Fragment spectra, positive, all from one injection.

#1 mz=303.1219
>20%: m/z 137.059 [C8H9O2+ (loss of C9H10O3)]	138.064
5-20%: m/z 95.086 [C7H11+]	109.062	151.079	158.996	171.004	225.095	241.085 [C15H13O3+ (loss of C2H6O2)]	301.139
Call: Tentative composition C17H19O5+. (p = 0.54). tR 2.6 min.

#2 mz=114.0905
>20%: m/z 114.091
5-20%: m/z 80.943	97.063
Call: Tentative composition C6H12NO+. tR 2.6 min.

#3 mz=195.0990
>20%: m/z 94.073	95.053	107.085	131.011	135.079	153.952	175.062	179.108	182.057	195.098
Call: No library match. Formula: undetermined. Mass differences fit C2H4O2 to 135.079. tR 2.6 min.

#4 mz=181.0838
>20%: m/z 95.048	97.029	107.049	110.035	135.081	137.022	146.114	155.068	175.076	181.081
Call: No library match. Formula: undetermined. tR 2.6 min.

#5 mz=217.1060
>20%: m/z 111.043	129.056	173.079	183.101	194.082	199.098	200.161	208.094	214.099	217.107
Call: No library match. Formula: undetermined. tR 2.6 min.

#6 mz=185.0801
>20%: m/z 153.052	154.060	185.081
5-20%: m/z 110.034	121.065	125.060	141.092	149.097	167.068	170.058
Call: The ion is C9H13O4+. A better scan would help confirm this. tR 2.6 min.

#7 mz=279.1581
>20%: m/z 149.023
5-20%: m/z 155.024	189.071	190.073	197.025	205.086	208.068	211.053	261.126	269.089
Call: The ion is C16H23O4+. A better scan would help confirm this. tR 2.6 min.

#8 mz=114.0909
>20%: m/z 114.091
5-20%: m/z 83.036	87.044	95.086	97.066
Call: Tentative composition C6H12NO+. tR 2.6 min.

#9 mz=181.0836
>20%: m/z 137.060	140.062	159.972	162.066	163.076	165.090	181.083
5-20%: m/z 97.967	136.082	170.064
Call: Tentative composition C8H14NaO3+. A better scan would help confirm this. tR 2.6 min.

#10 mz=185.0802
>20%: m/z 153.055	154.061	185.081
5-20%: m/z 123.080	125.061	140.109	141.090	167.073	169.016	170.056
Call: Tentative composition C9H13O4+. tR 2.6 min.

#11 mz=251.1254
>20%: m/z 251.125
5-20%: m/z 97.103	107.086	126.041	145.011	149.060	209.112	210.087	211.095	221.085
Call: Tentative composition C12H20NaO4+. A better scan would help confirm this. tR 2.6 min.

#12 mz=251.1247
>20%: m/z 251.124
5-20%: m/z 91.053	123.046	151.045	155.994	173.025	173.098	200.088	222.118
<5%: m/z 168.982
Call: Tentative composition C12H20NaO4+. A better scan would help confirm this. tR 2.7 min.

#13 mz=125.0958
>20%: m/z 79.003	84.958	107.085 [C8H11+ (loss of H2O)]	107.948	125.096 [C8H13O+ precursor]
5-20%: m/z 106.117	108.086
Call: Tentative composition C8H13O+. (p = 0.65). tR 2.7 min.

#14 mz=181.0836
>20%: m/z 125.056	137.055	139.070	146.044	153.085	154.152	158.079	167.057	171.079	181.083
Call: Tentative composition C8H14NaO3+. A better scan would help confirm this. Much of the strong signal is not assigned to this ion. tR 2.7 min.

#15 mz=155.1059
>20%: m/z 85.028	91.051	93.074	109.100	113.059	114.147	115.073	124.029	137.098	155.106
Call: Tentative composition C9H15O2+. A better scan would help confirm this. tR 2.7 min.

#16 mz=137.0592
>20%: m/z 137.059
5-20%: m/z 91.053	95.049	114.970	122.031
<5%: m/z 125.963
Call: Tentative composition C8H9O2+. A better scan would help confirm this. tR 2.7 min.

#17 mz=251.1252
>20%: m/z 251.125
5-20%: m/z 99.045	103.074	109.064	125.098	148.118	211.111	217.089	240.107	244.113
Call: Tentative composition C12H20NaO4+. A better scan would help confirm this. tR 2.7 min.

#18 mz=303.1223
>20%: m/z 137.059 [C8H9O2+ (loss of C9H10O3)]
5-20%: m/z 138.064	160.100	241.083	267.159	273.111 [C16H17O4+ (loss of CH2O)]	301.143
<5%: m/z 161.098	184.104	259.244
Call: Likely formula C17H18O5 ([M+H]+, ion C17H19O5+). A better scan would help confirm this. (p = 0.83). tR 2.7 min.

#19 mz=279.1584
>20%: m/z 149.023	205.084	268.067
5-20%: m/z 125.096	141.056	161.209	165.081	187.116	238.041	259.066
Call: Tentative composition C16H23O4+. Much of the strong signal is not assigned to this ion. tR 2.7 min.

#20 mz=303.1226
>20%: m/z 137.059 [C8H9O2+ (loss of C9H10O3)]
5-20%: m/z 97.101 [C7H13+]	99.045 [C5H7O2+]	117.069	138.063	156.048	213.089	219.096	273.112 [C16H17O4+ (loss of CH2O)]	301.141
Call: Tentative composition C17H19O5+. (p = 0.59). tR 2.7 min.

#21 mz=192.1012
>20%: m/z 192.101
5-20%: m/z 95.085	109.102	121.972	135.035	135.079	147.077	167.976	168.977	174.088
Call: Tentative composition C11H14NO2+. A better scan would help confirm this. tR 2.7 min.

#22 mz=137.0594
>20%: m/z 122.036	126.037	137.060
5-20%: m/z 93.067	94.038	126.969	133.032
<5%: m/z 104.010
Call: The ion is C8H9O2+. A better scan would help confirm this. tR 2.7 min.

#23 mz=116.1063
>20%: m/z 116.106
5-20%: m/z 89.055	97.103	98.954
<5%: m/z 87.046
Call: Tentative composition C6H14NO+. A better scan would help confirm this. tR 2.7 min.

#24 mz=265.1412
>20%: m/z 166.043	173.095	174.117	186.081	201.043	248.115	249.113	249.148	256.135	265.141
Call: The ion is C13H22NaO4+. This ion alone may not settle the call. Much of the strong signal is not assigned to this ion. tR 2.7 min.

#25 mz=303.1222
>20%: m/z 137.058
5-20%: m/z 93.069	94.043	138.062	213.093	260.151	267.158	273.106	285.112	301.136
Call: The ion is C17H19O5+. A better scan would help confirm this. tR 2.7 min.

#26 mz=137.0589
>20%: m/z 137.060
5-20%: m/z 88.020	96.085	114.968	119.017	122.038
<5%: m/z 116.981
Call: Tentative composition C8H9O2+. A better scan would help confirm this. tR 2.7 min.

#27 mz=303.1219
>20%: m/z 137.059 [C8H9O2+ (loss of C9H10O3)]
5-20%: m/z 138.064	301.143
<5%: m/z 137.017	142.051	181.067	195.076	270.078	273.112 [C16H17O4+ (loss of CH2O)]	301.189
Call: Likely formula C17H18O5 ([M+H]+, ion C17H19O5+). (p = 0.79). tR 2.8 min.

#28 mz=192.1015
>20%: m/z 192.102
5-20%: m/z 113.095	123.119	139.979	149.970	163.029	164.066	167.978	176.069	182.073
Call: The ion is C11H14NO2+. A better scan would help confirm this. tR 2.8 min.

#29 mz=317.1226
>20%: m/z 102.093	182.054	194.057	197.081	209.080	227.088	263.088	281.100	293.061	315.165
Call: Tentative composition C14H21O8+. Much of the strong signal is not assigned to this ion. tR 2.8 min.

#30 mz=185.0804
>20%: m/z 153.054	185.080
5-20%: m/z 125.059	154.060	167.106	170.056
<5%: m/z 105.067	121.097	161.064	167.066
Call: The ion is C9H13O4+. tR 2.8 min.

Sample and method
Listed for the study as a whole: Homo sapiens, environmental samples
Acquired on: maXis
Study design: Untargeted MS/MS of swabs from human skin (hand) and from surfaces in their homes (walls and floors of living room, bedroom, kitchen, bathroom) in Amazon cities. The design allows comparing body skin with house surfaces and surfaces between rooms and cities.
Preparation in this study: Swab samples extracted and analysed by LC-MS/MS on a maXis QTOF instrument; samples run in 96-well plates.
Material: house floor surface
Dataset: Amazon skin and environmental samples
Keywords: Amazon, skin, environment
